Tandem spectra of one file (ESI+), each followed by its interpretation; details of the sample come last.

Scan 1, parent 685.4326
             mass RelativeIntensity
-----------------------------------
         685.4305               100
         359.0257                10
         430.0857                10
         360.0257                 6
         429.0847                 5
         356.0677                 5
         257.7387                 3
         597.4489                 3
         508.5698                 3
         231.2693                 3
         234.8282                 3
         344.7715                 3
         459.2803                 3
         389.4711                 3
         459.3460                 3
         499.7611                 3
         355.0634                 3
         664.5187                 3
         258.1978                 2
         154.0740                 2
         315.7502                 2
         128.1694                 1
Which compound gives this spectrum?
Ion formula probably C42H63NaO4P+. Another ion of the same compound would help confirm this. Retention 809 s.

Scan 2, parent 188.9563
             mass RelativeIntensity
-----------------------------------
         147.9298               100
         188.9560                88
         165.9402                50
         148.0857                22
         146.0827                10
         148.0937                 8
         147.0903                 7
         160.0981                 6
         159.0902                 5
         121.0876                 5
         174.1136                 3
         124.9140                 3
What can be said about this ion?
No confident match or formula. Retention 811 s.

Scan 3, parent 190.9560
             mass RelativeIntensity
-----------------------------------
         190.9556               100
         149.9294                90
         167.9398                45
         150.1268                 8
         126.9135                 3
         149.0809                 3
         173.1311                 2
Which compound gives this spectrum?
Reads as inorganic or metal-containing ion. Retention 812 s.

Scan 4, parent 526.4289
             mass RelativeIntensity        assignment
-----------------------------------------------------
         327.1985               100       C14H31O8+
         133.0848                52
         177.1106                19
         526.4284                11 C27H60NO8+ (precursor)
         283.1720                 6       C12H27O7+
         239.1470                 5       C10H23O6+
         509.4024                 5
         288.7533                 4
         457.7328                 3
         394.0319                 3
         453.3277                 3
         434.7597                 3
         360.8455                 3
Best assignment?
Likely formula C27H56O8 ([M+NH4]+, ion C27H60NO8+). Class: Organooxygen compounds. Retention 814 s.

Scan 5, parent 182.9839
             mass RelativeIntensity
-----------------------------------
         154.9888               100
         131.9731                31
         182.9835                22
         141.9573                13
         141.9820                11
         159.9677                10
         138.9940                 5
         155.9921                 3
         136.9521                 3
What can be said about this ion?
Reads as inorganic or metal-containing ion. Retention 815 s.

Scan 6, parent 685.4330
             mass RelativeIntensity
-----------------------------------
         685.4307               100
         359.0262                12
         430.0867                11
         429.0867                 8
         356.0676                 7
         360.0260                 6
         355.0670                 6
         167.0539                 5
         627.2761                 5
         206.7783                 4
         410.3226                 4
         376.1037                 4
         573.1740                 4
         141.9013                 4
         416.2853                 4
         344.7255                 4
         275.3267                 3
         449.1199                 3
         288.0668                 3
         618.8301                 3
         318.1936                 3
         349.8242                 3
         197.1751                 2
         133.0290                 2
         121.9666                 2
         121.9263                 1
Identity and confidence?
Ion formula probably C42H63NaO4P+. Another ion of the same compound would help confirm this. Retention 815 s.

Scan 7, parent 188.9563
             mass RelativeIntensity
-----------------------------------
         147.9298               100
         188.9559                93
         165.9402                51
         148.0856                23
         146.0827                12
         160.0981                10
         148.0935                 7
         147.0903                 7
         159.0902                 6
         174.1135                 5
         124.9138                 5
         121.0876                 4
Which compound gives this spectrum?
Not annotated. Retention 817 s.

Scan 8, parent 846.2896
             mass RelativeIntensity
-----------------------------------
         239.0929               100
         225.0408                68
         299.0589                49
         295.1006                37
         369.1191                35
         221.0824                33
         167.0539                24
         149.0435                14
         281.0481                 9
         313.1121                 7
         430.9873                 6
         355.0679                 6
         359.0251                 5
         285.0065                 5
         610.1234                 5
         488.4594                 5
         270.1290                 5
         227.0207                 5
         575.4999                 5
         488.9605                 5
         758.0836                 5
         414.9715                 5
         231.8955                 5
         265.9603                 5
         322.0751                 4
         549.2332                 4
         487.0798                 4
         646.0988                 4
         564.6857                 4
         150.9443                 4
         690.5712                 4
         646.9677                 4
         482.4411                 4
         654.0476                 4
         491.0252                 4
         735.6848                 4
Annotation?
Reads as siloxane background ion. Retention 820 s.

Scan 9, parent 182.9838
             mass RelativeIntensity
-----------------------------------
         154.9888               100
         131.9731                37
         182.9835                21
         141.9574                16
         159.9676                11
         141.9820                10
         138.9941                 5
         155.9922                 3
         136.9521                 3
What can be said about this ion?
Reads as inorganic or metal-containing ion. Retention 820 s.

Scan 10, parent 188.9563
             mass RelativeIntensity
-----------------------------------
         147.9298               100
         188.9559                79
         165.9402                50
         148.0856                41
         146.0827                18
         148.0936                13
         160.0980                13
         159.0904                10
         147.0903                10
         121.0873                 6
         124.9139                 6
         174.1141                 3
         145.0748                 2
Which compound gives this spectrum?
Unassigned. Retention 823 s.

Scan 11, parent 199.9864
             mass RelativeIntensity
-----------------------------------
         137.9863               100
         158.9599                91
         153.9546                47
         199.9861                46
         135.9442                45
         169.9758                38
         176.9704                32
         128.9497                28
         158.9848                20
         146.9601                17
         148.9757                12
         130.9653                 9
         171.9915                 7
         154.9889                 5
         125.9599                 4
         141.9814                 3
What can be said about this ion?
Reads as inorganic or metal-containing ion. Retention 837 s.

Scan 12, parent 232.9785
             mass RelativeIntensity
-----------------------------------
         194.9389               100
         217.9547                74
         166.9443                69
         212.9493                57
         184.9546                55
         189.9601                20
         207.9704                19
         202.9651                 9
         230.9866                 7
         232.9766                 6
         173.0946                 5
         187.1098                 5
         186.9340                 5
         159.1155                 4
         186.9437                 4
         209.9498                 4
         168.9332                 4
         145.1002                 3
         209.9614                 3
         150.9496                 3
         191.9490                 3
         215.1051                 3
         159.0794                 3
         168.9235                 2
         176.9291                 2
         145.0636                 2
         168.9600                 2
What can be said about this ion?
Reads as inorganic or metal-containing ion. Retention 838 s.

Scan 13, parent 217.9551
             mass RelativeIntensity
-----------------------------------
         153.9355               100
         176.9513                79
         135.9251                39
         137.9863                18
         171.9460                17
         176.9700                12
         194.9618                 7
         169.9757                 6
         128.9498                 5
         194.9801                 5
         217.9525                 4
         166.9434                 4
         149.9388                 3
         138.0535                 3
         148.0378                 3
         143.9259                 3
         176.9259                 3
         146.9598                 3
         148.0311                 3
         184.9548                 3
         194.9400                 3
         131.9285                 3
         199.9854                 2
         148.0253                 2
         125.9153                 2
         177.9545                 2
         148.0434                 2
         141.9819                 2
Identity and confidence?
Reads as inorganic or metal-containing ion. Retention 839 s.

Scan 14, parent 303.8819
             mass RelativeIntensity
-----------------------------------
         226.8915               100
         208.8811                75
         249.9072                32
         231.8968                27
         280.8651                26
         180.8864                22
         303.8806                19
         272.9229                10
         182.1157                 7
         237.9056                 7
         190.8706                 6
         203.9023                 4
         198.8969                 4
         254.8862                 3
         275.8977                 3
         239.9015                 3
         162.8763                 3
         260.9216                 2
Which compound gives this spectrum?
Reads as inorganic or metal-containing ion. Retention 841 s.

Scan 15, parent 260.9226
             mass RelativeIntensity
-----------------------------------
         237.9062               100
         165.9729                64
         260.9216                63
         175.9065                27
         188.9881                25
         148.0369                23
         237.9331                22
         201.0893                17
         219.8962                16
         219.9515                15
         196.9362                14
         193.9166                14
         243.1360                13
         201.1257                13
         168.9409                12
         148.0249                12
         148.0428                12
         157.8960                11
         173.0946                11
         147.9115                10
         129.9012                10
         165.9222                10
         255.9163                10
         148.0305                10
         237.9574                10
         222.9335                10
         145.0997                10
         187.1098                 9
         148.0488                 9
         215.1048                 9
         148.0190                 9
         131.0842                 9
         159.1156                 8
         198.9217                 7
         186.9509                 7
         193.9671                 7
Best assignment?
Reads as inorganic or metal-containing ion. Retention 841 s.

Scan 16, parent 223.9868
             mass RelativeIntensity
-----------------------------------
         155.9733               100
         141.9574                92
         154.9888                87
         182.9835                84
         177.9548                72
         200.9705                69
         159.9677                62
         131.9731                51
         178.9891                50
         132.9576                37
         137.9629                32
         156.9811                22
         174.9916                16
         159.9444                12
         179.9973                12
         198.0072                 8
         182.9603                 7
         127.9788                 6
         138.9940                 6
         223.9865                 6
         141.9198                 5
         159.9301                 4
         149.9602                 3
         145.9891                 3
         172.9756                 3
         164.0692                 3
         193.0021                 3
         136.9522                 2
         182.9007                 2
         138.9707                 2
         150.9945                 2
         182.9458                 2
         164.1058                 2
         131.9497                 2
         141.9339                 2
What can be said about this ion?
Reads as inorganic or metal-containing ion. Retention 842 s.

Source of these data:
Instrument: Orbitrap Fusion
Preparation in this study: Positive mode LC-MS/MS on an Orbitrap Fusion; MS2 acquisition.
Method: positive mode, MS2, Orbitrap Fusion
Title: DOM Interlab-LCMS 2021 - lab20
Keywords: Marine DOM, algal extracts, interlab study
